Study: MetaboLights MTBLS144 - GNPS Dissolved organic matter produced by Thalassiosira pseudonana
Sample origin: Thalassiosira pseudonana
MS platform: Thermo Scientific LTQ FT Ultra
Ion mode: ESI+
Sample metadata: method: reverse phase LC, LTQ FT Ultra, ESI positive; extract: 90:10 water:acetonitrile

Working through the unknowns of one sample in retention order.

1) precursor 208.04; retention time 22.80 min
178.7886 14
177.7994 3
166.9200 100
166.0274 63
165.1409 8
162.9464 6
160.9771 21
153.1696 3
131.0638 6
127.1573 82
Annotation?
Reads as inorganic or metal-containing ion. A better scan would help confirm this. (p = 0.78)

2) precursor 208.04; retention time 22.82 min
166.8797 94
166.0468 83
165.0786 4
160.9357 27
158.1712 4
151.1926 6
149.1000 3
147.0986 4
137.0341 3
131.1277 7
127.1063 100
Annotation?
Reads as inorganic or metal-containing ion. A better scan would help confirm this. (p = 0.76)

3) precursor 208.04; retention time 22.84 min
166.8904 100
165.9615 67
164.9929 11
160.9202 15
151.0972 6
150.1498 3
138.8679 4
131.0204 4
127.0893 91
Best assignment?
Reads as inorganic or metal-containing ion. A better scan would help confirm this. (p = 0.78)
